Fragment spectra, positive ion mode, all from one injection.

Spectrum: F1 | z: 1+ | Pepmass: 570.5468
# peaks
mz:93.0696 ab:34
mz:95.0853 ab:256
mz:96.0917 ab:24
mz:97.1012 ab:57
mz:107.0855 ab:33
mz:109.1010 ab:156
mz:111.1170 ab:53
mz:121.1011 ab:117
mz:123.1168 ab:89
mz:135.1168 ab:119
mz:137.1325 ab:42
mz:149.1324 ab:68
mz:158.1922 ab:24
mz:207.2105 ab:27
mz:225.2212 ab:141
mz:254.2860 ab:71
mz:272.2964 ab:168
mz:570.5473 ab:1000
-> Fragments with one fitting formula: 149.1324 C11H17+, 137.1325 C10H17+, 135.1168 C10H15+, 123.1168 C9H15+, 121.1011 C9H13+, 111.1170 C8H15+, 109.1010 C8H13+, 107.0855 C8H11+, 97.1012 C7H13+, 95.0853 C7H11+, 93.0696 C7H9+. RT 16.5 min.

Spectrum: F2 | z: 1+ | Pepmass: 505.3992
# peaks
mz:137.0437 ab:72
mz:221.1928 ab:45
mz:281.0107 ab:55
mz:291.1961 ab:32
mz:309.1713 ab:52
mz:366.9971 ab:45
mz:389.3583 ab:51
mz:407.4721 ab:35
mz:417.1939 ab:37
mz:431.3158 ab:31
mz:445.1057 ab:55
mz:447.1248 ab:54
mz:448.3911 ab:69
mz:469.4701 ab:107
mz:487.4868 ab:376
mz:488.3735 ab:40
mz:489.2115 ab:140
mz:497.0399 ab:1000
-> Best ion formula, uncertain: C30H53N2O4+. This scan alone may not settle the call. Some main peaks are unassigned, so the spectrum may be mixed. RT 16.3 min.

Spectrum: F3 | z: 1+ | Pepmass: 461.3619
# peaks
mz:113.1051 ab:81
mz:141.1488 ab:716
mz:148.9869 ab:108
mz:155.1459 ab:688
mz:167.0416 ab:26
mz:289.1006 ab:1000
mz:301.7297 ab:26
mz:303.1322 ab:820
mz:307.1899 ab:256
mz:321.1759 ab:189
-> Composition C29H49O4+; not identified further. This scan alone may not settle the call. Some main peaks are unassigned, so the spectrum may be mixed. RT 16.7 min.

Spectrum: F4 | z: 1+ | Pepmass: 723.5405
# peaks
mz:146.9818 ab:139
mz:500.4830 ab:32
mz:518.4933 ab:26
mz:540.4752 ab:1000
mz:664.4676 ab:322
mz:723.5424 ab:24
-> Tentatively the lipid SM 34:2;O2 (C39H77N2O6P, [M+Na]+). RT 16.4 min.
Peak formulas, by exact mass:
  723.5424 = C39H77N2NaO6P+ (precursor)
  664.4676 = C36H68NNaO6P+ (C3H9N lost)
  146.9818 = C2H5NaO4P+

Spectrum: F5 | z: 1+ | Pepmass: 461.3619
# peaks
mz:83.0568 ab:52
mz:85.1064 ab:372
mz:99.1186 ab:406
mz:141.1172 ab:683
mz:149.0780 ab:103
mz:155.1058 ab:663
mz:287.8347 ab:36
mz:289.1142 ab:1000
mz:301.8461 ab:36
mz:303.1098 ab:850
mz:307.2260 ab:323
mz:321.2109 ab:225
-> Composition C29H49O4+; not identified further. This scan alone may not settle the call. Some main peaks are unassigned, so the spectrum may be mixed. RT 16.5 min.

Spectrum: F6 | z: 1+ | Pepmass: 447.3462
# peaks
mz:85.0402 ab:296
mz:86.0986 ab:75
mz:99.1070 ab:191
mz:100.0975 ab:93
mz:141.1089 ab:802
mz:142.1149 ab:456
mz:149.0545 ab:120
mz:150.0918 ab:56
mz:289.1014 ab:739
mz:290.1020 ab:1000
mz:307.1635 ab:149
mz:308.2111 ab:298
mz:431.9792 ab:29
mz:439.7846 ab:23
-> Best ion formula, uncertain: C28H47O4+. This scan alone may not settle the call. Some main peaks are unassigned, so the spectrum may be mixed. RT 16.5 min.

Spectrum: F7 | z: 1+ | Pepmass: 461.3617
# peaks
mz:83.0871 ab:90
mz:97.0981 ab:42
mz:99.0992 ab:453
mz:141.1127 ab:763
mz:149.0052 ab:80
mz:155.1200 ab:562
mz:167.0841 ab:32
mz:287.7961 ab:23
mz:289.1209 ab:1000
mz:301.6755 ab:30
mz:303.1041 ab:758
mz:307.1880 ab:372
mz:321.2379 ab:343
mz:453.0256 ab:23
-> Best ion formula, uncertain: C29H49O4+. This scan alone may not settle the call. Some main peaks are unassigned, so the spectrum may be mixed. RT 16.2 min.

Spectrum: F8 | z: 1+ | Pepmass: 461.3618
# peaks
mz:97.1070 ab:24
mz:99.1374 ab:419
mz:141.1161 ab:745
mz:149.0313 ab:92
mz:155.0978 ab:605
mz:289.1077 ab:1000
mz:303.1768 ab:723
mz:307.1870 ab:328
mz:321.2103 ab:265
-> Composition C29H49O4+; not identified further. This scan alone may not settle the call. Some main peaks are unassigned, so the spectrum may be mixed. RT 16.4 min.

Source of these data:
Instrument: LTQ Velos ETD
Study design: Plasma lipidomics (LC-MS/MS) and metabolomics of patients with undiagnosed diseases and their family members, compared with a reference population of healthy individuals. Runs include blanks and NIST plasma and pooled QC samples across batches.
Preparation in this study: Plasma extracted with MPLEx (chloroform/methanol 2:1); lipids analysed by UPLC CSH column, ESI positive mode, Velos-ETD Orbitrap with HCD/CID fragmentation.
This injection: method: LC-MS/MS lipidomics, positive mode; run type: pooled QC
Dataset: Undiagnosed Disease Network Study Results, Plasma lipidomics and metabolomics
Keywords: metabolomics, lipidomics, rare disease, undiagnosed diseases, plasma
